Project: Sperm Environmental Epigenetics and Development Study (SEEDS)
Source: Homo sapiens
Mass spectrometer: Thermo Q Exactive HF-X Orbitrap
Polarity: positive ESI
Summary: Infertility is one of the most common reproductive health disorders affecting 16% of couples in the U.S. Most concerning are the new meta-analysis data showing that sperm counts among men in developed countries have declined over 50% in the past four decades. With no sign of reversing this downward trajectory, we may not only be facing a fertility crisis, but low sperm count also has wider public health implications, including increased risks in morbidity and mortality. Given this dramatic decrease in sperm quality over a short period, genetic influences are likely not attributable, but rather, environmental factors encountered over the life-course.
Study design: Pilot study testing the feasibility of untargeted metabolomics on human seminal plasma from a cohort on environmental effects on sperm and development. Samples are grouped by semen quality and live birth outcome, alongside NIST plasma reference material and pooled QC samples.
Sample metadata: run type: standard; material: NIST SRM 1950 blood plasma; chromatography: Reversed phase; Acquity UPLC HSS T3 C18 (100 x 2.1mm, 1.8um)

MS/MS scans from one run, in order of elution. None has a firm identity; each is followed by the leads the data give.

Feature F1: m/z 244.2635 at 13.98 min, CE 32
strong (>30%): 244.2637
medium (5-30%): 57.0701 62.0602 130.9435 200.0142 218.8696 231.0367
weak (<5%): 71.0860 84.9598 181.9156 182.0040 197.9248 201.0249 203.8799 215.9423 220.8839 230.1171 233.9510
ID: Ion C15H34NO+, likely [M+H]+ of C15H33NO; structure open. The spectrum may be mixed.

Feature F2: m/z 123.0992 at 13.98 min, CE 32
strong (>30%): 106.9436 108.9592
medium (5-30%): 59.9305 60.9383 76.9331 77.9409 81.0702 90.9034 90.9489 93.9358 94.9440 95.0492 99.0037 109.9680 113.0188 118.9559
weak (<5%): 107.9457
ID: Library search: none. No formula scored well. The spectrum may be mixed.

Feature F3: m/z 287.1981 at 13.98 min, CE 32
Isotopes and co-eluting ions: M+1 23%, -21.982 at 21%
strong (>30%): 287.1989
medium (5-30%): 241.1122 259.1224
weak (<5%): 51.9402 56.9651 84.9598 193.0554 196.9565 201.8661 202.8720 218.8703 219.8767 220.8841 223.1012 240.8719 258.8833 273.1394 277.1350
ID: Reads as inorganic or metal-containing ion. This scan alone may not settle the call. (p = 0.78)

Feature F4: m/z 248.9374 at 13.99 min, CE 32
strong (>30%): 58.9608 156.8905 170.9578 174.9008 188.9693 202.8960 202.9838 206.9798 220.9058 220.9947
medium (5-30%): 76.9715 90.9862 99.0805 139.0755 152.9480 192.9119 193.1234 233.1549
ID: Reads as inorganic or metal-containing ion. (p = 0.80) The spectrum may be mixed.

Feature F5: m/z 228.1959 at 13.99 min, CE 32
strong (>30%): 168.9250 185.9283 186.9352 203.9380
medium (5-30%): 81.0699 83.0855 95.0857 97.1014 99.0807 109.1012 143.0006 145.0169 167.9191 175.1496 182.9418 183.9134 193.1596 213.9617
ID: Best ion formula, uncertain: C13H26NO2+. The call may need more than this one scan. Some main peaks are unassigned, so the spectrum may be mixed. The spectrum may be mixed.

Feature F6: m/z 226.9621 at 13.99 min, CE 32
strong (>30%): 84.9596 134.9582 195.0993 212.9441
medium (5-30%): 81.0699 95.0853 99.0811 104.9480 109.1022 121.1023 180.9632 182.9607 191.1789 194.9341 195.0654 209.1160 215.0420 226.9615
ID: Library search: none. No formula scored well. The spectrum may be mixed.

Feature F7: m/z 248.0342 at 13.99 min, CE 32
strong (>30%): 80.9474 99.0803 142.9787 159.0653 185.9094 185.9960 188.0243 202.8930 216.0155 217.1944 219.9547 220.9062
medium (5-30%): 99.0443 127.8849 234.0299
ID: Reads as inorganic or metal-containing ion. (p = 0.80) The spectrum may be mixed.

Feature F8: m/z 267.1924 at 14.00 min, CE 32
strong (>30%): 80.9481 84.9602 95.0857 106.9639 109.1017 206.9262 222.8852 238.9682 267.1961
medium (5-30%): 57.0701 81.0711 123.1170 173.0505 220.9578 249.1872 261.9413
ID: Reads as inorganic or metal-containing ion. (p = 0.80) The spectrum may be mixed.
